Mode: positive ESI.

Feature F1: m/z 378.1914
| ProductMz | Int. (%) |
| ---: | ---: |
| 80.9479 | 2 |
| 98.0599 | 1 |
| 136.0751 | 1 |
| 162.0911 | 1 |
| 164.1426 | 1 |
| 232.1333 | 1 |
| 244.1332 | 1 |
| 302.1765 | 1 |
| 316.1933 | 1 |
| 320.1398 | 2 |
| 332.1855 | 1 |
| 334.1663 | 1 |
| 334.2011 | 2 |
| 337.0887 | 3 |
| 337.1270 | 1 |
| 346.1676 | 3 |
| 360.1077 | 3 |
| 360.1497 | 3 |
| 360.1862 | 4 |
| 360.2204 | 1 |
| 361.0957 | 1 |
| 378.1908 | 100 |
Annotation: Mass differences fit CO2 to 334.2011, CH2O2 to 332.1855, C6H10O4 to 232.1333. Small ions: 164.1426 C11H18N+, 136.0751 C8H10NO+, 98.0599 C5H8NO+. No confident formula. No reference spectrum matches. Eluted at 39 s.

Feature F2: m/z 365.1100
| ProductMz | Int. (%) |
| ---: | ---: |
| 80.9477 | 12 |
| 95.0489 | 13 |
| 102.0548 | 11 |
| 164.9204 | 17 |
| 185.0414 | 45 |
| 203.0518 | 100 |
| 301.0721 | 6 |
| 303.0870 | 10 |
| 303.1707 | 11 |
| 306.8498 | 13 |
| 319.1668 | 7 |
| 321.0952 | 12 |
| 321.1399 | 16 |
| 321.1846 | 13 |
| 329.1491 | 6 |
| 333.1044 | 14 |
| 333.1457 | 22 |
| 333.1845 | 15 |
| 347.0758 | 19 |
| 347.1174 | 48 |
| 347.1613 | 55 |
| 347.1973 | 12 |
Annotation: Small ions: 102.0548 C4H8NO2+, 95.0489 C6H7O+. No confident formula. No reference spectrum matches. Eluted at 39 s.

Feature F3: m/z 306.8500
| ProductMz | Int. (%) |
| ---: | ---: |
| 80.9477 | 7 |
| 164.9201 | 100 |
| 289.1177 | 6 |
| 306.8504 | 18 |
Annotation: Likely inorganic or metal-containing ion. Confidence 0.80. Eluted at 45 s.

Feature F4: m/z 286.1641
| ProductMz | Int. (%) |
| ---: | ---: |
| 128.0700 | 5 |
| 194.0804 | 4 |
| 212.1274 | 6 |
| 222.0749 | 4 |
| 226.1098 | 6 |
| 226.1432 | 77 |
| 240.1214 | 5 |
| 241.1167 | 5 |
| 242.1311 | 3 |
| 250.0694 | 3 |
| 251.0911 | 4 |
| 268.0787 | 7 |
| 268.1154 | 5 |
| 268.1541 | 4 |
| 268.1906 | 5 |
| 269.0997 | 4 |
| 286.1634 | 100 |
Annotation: Ion formula probably C14H24NO5+. This ion alone may not settle the call. Confidence 0.69. Eluted at 63 s.
Peak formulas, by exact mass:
- 128.0700: C6H10NO2+
- 212.1274: C11H18NO3+ loss of C3H6O2
- 226.1432: C12H20NO3+ loss of C2H4O2
- 268.1541: C14H22NO4+ loss of H2O
- 286.1634: precursor

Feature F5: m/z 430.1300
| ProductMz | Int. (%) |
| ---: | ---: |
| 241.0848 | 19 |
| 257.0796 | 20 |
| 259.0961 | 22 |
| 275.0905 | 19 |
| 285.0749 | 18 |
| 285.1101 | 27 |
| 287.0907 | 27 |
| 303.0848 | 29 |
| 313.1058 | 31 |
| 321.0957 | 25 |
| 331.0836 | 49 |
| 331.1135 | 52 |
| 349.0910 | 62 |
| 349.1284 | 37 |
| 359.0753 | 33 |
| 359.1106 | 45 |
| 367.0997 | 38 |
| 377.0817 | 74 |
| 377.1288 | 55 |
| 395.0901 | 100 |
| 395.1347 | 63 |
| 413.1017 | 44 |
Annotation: Likely metal adduct ion. Confidence 0.70. Eluted at 105 s.

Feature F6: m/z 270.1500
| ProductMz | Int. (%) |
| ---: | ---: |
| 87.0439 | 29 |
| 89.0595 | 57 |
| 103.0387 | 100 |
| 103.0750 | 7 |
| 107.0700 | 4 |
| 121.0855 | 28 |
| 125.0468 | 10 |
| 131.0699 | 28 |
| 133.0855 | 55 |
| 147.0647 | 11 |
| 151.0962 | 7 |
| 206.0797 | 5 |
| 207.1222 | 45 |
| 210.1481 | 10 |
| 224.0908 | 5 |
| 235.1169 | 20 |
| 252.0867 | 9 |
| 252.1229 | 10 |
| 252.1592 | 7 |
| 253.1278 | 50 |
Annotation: Small ions: 103.0750 C5H11O2+, 89.0595 C4H9O2+, 87.0439 C4H7O2+. No confident formula. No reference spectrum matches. Eluted at 147 s.

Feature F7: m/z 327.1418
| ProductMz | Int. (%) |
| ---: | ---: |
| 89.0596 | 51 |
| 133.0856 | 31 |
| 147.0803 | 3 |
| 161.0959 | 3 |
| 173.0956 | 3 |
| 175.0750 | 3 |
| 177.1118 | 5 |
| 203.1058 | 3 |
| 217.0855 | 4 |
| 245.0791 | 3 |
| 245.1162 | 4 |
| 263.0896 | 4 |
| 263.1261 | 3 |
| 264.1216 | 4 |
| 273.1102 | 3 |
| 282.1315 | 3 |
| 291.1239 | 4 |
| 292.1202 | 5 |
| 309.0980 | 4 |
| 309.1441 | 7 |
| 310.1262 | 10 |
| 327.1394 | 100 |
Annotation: Small ions: 89.0596 C4H9O2+. No confident formula. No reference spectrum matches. Eluted at 193 s.

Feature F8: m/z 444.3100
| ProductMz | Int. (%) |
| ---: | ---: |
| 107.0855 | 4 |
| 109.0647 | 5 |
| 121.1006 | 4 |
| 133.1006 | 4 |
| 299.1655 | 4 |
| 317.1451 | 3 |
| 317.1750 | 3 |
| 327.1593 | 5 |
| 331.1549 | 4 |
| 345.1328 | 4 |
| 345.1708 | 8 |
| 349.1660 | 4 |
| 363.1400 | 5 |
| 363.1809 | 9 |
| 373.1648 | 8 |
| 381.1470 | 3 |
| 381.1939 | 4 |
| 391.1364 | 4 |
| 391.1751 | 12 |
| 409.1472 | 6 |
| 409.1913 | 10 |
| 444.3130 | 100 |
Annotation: Small ions: 109.0647 C7H9O+, 107.0855 C8H11+. No confident formula. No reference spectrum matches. Eluted at 355 s.

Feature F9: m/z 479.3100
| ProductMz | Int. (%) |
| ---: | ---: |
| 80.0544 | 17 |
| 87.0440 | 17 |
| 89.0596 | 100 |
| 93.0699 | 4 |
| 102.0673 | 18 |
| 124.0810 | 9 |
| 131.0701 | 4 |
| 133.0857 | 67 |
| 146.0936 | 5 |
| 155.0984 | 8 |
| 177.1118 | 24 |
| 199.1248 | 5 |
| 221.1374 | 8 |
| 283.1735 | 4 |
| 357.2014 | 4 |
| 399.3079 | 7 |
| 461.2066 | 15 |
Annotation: Small ions: 89.0596 C4H9O2+, 87.0440 C4H7O2+. Tentative formulas, best first: C26H43N2O6+, score 0.27. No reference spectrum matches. Eluted at 366 s.

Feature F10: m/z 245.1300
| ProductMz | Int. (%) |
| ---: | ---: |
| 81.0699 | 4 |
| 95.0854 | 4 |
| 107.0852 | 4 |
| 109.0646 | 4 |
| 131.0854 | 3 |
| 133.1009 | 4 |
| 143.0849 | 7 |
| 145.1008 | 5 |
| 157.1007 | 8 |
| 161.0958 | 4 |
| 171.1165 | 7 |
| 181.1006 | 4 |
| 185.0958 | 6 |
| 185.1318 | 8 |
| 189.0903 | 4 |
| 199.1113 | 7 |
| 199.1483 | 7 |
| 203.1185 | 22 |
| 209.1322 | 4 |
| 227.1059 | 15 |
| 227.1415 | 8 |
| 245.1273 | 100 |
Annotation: Ion formula probably C14H17N2O2+. Confidence 0.85. Eluted at 443 s.
Peak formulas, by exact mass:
- 81.0699: C6H9+
- 95.0854: C7H11+
- 107.0852: C8H11+
- 109.0646: C7H9O+
- 131.0854: C10H11+
- 143.0849: C11H11+
- 157.1007: C12H13+ loss of C2H4N2O2
- 161.0958: C11H13O+ loss of C3H4N2O
- 171.1165: C13H15+ loss of CH2N2O2
- 185.0958: C13H13O+ loss of CH4N2O
- 189.0903: C12H13O2+ loss of C2H4N2
- 245.1273: precursor

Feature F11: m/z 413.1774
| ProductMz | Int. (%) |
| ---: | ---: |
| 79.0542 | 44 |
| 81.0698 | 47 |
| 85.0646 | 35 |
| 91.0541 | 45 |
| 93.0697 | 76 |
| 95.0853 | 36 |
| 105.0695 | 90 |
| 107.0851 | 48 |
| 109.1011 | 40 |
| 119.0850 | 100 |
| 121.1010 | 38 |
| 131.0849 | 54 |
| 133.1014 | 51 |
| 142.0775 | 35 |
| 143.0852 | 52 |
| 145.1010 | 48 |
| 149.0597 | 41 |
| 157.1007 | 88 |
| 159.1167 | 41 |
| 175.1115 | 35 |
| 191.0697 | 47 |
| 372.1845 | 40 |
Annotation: Small ions: 159.1167 C12H15+, 157.1007 C12H13+, 143.0852 C11H11+, 131.0849 C10H11+, 119.0850 C9H11+, 109.1011 C8H13+, 107.0851 C8H11+, 105.0695 C8H9+, 95.0853 C7H11+, 93.0697 C7H9+, 91.0541 C7H7+, 85.0646 C5H9O+, 81.0698 C6H9+, 79.0542 C6H7+. Tentative formulas, best first: C24H29O4S+, score 0.43; C18H30NaO9+, score 0.32. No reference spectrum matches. Eluted at 477 s.

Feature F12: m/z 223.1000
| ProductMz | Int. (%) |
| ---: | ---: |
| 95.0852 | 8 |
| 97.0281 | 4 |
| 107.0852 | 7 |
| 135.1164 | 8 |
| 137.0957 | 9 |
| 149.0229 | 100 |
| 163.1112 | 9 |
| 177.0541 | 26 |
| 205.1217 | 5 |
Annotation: Small ions: 135.1164 C10H15+, 107.0852 C8H11+, 95.0852 C7H11+. No confident formula. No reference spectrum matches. Eluted at 533 s.

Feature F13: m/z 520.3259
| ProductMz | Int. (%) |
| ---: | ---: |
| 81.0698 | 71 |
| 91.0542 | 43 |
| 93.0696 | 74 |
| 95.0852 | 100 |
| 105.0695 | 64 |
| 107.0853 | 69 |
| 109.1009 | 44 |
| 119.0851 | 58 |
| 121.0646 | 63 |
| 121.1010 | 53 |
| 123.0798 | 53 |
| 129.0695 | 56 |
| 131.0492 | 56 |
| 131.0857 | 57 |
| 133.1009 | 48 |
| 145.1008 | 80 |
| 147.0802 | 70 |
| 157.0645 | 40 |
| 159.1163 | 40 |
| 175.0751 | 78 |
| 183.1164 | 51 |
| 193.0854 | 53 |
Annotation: Ion C29H46NO7+, likely [M+NH4]+ of C29H42O7; structure open. Confidence 0.85. Eluted at 547 s.
Peak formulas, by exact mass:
- 81.0698: C6H9+
- 91.0542: C7H7+
- 93.0696: C7H9+
- 95.0852: C7H11+
- 105.0695: C8H9+
- 107.0853: C8H11+
- 109.1009: C8H13+
- 119.0851: C9H11+
- 121.0646: C8H9O+
- 123.0798: C8H11O+
- 129.0695: C10H9+
- 131.0492: C9H7O+
- 131.0857: C10H11+
- 147.0802: C10H11O+
- 157.0645: C11H9O+
- 159.1163: C12H15+
- 175.0751: C11H11O2+
- 183.1164: C14H15+
- 193.0854: C11H13O3+

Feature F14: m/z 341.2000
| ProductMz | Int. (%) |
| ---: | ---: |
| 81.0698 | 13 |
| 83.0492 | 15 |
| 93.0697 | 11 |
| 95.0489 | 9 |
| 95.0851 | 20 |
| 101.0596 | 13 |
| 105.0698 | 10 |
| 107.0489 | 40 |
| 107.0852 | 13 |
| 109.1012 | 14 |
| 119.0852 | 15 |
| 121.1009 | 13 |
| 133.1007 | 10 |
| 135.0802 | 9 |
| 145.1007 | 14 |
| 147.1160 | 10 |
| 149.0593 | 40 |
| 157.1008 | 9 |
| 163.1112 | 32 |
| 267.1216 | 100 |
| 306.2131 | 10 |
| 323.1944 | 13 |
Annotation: Small ions: 163.1112 C11H15O+, 157.1008 C12H13+, 147.1160 C11H15+, 135.0802 C9H11O+, 119.0852 C9H11+, 109.1012 C8H13+, 107.0852 C8H11+, 107.0489 C7H7O+, 105.0698 C8H9+, 101.0596 C5H9O2+, 95.0851 C7H11+, 95.0489 C6H7O+, 93.0697 C7H9+, 83.0492 C5H7O+, 81.0698 C6H9+. No confident formula. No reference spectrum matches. Eluted at 559 s.

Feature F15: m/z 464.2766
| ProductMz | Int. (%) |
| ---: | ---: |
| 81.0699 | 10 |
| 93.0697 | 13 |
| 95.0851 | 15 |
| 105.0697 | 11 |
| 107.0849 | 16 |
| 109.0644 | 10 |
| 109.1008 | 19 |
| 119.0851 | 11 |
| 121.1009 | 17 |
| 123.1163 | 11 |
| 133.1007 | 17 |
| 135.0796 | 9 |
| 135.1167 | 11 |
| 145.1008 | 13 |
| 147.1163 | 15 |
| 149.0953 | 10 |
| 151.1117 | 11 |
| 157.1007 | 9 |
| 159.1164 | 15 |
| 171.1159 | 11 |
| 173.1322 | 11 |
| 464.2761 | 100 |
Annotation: Ion formula probably C27H39NNaO4+. This ion alone may not settle the call. Confidence 0.87. Eluted at 560 s.
Peak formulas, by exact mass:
- 81.0699: C6H9+
- 93.0697: C7H9+
- 95.0851: C7H11+
- 105.0697: C8H9+
- 107.0849: C8H11+
- 109.0644: C7H9O+
- 109.1008: C8H13+
- 119.0851: C9H11+
- 123.1163: C9H15+
- 135.0796: C9H11O+
- 135.1167: C10H15+
- 147.1163: C11H15+
- 149.0953: C10H13O+
- 151.1117: C10H15O+
- 157.1007: C12H13+
- 159.1164: C12H15+
- 171.1159: C13H15+
- 173.1322: C13H17+
- 464.2761: precursor

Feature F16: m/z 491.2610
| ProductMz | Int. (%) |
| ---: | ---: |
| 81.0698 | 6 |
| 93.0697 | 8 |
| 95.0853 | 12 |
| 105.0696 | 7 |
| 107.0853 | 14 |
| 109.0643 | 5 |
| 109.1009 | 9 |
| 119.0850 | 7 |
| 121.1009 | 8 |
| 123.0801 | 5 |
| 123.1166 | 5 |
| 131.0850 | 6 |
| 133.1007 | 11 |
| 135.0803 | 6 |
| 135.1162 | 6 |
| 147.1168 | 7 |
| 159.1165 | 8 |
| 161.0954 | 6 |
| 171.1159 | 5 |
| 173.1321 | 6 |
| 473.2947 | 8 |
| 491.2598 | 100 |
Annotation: Ion formula probably C25H40NaO8+. This ion alone may not settle the call. Confidence 0.67. Eluted at 565 s.
Peak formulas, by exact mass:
- 81.0698: C6H9+
- 93.0697: C7H9+
- 95.0853: C7H11+
- 105.0696: C8H9+
- 107.0853: C8H11+
- 109.0643: C7H9O+
- 109.1009: C8H13+
- 119.0850: C9H11+
- 123.0801: C8H11O+
- 123.1166: C9H15+
- 131.0850: C10H11+
- 135.0803: C9H11O+
- 135.1162: C10H15+
- 147.1168: C11H15+
- 159.1165: C12H15+
- 161.0954: C11H13O+
- 171.1159: C13H15+
- 173.1321: C13H17+
- 491.2598: precursor

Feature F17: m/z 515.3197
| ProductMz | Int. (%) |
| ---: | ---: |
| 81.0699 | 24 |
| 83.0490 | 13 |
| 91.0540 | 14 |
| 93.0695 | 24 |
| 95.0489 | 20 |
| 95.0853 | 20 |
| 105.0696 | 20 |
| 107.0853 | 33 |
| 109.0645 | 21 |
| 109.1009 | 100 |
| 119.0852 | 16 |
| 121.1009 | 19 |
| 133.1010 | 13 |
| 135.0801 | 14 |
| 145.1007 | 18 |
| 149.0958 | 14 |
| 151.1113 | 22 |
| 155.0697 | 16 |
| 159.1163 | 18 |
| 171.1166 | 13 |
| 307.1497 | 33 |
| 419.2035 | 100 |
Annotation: Ion formula probably C27H47O9+. This ion alone may not settle the call. Confidence 0.74. Eluted at 579 s.
Peak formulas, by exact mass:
- 81.0699: C6H9+
- 83.0490: C5H7O+
- 91.0540: C7H7+
- 93.0695: C7H9+
- 95.0489: C6H7O+
- 95.0853: C7H11+
- 105.0696: C8H9+
- 107.0853: C8H11+
- 109.0645: C7H9O+
- 109.1009: C8H13+
- 119.0852: C9H11+
- 135.0801: C9H11O+
- 149.0958: C10H13O+
- 151.1113: C10H15O+
- 155.0697: C8H11O3+
- 159.1163: C12H15+
- 171.1166: C13H15+

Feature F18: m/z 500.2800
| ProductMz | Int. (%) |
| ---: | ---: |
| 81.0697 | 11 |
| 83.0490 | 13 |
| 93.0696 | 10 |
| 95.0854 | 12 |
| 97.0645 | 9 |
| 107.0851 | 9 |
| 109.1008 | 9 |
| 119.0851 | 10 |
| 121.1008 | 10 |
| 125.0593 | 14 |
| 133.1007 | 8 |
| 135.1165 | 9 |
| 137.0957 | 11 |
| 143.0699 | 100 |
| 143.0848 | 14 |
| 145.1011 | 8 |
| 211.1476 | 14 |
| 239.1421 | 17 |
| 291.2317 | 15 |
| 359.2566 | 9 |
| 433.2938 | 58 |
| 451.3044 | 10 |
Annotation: Small ions: 143.0848 C11H11+, 143.0699 C7H11O3+, 137.0957 C9H13O+, 135.1165 C10H15+, 125.0593 C7H9O2+, 119.0851 C9H11+, 109.1008 C8H13+, 107.0851 C8H11+, 97.0645 C6H9O+, 95.0854 C7H11+, 93.0696 C7H9+, 83.0490 C5H7O+, 81.0697 C6H9+. No confident formula. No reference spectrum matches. Eluted at 580 s.

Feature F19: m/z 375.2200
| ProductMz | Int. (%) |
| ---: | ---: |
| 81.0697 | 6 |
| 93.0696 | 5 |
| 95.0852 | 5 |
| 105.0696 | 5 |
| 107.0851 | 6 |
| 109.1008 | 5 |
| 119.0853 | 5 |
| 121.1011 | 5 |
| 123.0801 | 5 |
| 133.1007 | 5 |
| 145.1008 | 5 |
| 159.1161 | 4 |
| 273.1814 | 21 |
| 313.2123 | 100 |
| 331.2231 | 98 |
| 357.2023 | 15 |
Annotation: Small ions: 119.0853 C9H11+, 109.1008 C8H13+, 107.0851 C8H11+, 95.0852 C7H11+, 81.0697 C6H9+. No confident formula. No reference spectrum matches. Eluted at 589 s.

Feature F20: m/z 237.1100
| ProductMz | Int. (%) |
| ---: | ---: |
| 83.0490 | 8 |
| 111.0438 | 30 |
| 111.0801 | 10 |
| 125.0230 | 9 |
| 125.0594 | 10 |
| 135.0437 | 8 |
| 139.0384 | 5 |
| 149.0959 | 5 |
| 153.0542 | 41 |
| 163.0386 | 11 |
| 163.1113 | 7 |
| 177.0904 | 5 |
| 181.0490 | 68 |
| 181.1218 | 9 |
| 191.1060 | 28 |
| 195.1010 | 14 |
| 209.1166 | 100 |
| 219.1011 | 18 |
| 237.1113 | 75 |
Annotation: Small ions: 163.1113 C11H15O+, 153.0542 C8H9O3+, 149.0959 C10H13O+, 139.0384 C7H7O3+, 125.0594 C7H9O2+, 125.0230 C6H5O3+, 111.0801 C7H11O+, 111.0438 C6H7O2+, 83.0490 C5H7O+. No confident formula. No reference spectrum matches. Eluted at 625 s.

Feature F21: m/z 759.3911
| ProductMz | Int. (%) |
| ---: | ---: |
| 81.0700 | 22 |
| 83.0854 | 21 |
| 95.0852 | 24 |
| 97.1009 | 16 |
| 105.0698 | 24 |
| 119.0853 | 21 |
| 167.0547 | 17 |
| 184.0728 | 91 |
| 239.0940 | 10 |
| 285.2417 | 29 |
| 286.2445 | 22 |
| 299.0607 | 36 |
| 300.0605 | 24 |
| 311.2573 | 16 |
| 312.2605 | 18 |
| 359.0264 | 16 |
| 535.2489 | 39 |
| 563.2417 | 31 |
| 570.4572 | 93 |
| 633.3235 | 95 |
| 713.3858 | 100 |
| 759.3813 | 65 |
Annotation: Mass differences fit CH2O2 to 713.3858. Small ions: 119.0853 C9H11+, 105.0698 C8H9+, 97.1009 C7H13+, 95.0852 C7H11+, 83.0854 C6H11+, 81.0700 C6H9+. No confident formula. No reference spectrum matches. Eluted at 637 s.

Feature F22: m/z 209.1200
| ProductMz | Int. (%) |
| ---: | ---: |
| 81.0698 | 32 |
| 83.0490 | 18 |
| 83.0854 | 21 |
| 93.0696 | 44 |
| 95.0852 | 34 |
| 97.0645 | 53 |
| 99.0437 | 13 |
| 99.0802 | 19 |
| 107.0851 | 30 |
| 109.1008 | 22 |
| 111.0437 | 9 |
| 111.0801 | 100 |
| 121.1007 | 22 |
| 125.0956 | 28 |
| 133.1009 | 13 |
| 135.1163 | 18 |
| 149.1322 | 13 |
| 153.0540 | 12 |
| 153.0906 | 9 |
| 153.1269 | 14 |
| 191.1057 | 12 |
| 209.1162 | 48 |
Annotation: Tentative formulas, best first: C9H21O3S+, score 0.75. Top candidate: [M+H]+ of C9H20O3S. If C9H21O3S+: assigned ions: 125.0956 C8H13O+, 111.0801 C7H11O+, 109.1008 C8H13+, 107.0851 C8H11+, 99.0802 C6H11O+, 99.0437 C5H7O2+, 97.0645 C6H9O+, 95.0852 C7H11+, 93.0696 C7H9+, 83.0854 C6H11+, 83.0490 C5H7O+, 81.0698 C6H9+. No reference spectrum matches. Eluted at 643 s.
